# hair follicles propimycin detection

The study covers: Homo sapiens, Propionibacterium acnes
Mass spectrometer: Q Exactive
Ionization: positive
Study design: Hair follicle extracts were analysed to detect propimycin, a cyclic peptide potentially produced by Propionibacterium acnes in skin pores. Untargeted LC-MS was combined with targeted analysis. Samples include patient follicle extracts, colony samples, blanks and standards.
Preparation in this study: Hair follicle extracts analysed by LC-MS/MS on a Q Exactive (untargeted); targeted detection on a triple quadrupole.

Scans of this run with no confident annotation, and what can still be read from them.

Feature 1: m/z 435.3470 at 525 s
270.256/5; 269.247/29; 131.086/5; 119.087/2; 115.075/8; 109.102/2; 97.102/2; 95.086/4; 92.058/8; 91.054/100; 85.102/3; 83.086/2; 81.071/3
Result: Assigned ions: 269.247 C17H33O2+, 131.086 C10H11+, 115.075 C6H11O2+, 91.054 C7H7+. C27H47O4+; most likely C27H46O4 as [M+H]+. No structure assigned.

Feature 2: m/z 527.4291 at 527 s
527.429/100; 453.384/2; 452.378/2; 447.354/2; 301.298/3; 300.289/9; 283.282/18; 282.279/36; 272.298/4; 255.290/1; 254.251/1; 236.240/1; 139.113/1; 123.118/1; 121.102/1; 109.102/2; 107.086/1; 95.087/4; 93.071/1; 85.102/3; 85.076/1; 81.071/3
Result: By mass alone: 95.087 C7H11+, 85.102 C6H13+, 81.071 C6H9+.

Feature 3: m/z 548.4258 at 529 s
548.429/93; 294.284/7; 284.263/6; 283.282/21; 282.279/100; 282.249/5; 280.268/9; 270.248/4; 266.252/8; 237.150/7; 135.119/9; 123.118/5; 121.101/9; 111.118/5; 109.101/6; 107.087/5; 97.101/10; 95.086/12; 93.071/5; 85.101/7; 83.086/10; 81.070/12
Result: By mass alone: 97.101 C7H13+, 95.086 C7H11+, 85.101 C6H13+, 83.086 C6H11+, 81.070 C6H9+.

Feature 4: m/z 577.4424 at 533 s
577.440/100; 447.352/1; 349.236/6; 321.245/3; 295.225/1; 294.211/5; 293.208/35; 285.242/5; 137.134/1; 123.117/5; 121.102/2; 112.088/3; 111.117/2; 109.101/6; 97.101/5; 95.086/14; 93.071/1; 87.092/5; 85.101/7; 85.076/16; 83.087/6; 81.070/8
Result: Tentative composition C33H62NaO6+.

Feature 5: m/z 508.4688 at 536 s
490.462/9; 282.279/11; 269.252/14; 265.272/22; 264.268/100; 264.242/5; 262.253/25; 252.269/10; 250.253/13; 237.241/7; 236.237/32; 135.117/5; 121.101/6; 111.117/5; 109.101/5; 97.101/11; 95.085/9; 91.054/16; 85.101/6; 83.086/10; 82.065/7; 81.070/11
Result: By mass alone: 97.101 C7H13+, 95.085 C7H11+, 91.054 C7H7+, 83.086 C6H11+, 81.070 C6H9+.

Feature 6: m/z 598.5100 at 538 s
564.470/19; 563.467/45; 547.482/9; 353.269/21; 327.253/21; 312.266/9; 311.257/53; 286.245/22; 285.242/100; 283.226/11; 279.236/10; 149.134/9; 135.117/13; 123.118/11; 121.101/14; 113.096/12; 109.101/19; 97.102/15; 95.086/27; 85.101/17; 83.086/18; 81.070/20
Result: By mass alone: 109.101 C8H13+, 95.086 C7H11+, 85.101 C6H13+, 83.086 C6H11+, 81.070 C6H9+.

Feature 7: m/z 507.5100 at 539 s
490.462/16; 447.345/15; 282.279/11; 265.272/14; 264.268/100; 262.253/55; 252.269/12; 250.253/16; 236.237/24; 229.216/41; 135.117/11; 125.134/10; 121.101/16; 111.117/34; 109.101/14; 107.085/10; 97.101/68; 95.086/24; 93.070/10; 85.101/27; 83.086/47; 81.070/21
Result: By mass alone: 111.117 C8H15+, 97.101 C7H13+, 95.086 C7H11+, 85.101 C6H13+, 83.086 C6H11+.

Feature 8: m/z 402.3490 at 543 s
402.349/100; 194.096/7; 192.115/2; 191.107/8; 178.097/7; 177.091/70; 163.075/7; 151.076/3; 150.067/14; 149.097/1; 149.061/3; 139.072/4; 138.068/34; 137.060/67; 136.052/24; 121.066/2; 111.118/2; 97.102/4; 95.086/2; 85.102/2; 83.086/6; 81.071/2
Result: By mass alone: 97.102 C7H13+, 83.086 C6H11+.

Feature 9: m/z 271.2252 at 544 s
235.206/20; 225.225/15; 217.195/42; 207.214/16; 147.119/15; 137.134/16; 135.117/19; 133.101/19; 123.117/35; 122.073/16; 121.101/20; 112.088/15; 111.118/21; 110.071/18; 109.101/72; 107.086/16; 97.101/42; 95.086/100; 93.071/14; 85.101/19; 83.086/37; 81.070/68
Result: C16H31O3+; most likely C16H30O3 as [M+H]+. No structure assigned.

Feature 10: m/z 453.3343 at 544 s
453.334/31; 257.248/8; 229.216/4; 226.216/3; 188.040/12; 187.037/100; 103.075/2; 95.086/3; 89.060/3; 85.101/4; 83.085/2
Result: Main product ions: 257.248 C16H33O2+, 187.037 C9H8NaO3+, 85.101 C6H13+. Tentative composition C28H46NaO3+.
Ranked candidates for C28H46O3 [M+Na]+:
Cc1cc(O)c(C=O)c2c1OC(C)(CCCC(C)CCCC(C)CCCC(C)C)CC2 18%
CC1=C(C)C2=C(CCC(C)(CCCC(C)CCCC(C)CCCC(C)C)O2)C(=O)C1=O 10%
Cc1c(O)cc2c(c1C=O)OC(C)(CCCC(C)CCCC(C)CCCC(C)C)CC2 7%
CC(=CCC1=C(O)C(C)=C(C)C(=O)C1=O)CCCC(C)CCCC(C)CCCC(C)C 6%
CC(=O)c1c(O)ccc2c1OC(C)(CCCC(C)CCCC(C)CCCC(C)C)CC2 5%
other 54%

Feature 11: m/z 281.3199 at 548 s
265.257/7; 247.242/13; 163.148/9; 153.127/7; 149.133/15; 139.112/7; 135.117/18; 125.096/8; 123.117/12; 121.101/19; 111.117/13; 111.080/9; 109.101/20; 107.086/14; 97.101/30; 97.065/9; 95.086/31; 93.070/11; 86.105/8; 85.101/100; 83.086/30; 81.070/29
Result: Ranked ion formulas (unconfirmed): C20H41+ 0.55. Top candidate: [M+H]+ of C20H40. If C20H41+: fragments: 111.117 C8H15+, 97.101 C7H13+, 85.101 C6H13+, 83.086 C6H11+.

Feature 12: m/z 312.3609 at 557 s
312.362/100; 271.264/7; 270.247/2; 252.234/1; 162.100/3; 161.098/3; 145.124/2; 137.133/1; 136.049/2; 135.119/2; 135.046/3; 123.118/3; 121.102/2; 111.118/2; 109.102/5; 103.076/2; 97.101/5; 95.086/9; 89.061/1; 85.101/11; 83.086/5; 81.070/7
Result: By mass alone: 97.101 C7H13+, 95.086 C7H11+, 85.101 C6H13+, 83.086 C6H11+, 81.070 C6H9+.

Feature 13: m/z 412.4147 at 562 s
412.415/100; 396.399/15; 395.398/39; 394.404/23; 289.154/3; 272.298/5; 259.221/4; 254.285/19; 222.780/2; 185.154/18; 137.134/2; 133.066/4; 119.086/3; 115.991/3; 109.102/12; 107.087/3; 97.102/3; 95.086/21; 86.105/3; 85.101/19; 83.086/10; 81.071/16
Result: Mass differences fit H2O to 394.404. Fragments: 394.404 C26H52NO+, 254.285 C17H36N+, 95.086 C7H11+, 85.101 C6H13+. Tentative composition C26H54NO2+.
Ranked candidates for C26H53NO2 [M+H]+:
NAE 24:0, CCCCCCCCCCCCCCCCCCCCCCCC(=O)NCCO 25%
other 75%

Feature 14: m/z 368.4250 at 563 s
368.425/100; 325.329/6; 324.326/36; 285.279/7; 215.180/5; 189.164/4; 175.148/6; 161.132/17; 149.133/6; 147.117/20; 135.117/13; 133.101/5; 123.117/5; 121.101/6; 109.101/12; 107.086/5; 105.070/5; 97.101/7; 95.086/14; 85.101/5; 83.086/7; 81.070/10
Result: By mass alone: 161.132 C12H17+, 147.117 C11H15+, 109.101 C8H13+, 95.086 C7H11+, 81.070 C6H9+.

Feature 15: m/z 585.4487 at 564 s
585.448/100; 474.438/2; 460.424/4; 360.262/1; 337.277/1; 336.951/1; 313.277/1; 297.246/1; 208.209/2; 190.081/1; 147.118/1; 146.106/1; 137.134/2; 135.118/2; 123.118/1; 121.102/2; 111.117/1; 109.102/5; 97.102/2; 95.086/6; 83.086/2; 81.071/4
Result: Tentative composition C35H62NaO5+.

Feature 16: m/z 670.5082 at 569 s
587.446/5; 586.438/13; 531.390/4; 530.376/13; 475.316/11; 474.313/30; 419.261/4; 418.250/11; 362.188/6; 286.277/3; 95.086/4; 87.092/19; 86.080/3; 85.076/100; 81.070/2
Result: By mass alone: 87.092 C4H11N2+, 85.076 C4H9N2+.

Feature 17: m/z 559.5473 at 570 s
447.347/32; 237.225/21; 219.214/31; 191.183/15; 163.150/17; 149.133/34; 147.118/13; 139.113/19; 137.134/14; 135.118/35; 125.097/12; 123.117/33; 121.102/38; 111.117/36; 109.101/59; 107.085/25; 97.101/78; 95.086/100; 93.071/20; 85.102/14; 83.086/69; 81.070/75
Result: By mass alone: 109.101 C8H13+, 97.101 C7H13+, 95.086 C7H11+, 83.086 C6H11+, 81.070 C6H9+. Ranked ion formulas (unconfirmed): C38H71O2+ 0.24.

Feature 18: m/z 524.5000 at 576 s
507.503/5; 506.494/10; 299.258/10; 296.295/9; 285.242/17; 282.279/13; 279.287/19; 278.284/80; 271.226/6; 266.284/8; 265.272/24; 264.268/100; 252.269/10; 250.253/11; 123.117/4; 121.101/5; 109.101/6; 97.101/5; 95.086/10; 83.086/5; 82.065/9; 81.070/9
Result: By mass alone: 109.101 C8H13+, 95.086 C7H11+, 83.086 C6H11+, 82.065 C5H8N+, 81.070 C6H9+.

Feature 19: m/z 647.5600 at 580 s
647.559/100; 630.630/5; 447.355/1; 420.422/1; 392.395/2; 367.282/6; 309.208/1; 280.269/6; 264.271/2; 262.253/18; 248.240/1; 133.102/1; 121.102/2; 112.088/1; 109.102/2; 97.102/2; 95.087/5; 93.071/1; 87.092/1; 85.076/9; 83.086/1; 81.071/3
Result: Composition C39H76NaO5+; not identified further. This ion alone may not settle the call.

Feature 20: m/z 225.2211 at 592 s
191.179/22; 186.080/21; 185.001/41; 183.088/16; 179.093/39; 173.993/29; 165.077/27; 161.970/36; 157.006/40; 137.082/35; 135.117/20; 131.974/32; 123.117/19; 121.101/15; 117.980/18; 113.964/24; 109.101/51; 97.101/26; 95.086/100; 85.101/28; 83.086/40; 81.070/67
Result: Tentative composition C15H29O+. Some main peaks are unassigned, so the spectrum may be mixed.

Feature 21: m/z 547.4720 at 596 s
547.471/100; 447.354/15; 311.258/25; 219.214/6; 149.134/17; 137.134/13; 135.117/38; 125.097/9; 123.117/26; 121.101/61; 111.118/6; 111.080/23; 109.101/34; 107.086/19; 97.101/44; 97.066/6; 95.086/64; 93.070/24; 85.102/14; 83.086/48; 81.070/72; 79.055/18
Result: Fragment formulas: 95.086 C7H11+, 81.070 C6H9+. Tentative composition C35H63O4+.

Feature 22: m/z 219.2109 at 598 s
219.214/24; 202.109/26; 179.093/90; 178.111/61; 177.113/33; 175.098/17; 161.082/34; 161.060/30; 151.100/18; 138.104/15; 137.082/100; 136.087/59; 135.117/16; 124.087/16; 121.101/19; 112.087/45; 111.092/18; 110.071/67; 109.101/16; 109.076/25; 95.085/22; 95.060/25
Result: Tentative composition C16H27+. May be an in-source fragment. Some main peaks are unassigned, so the spectrum may be mixed.
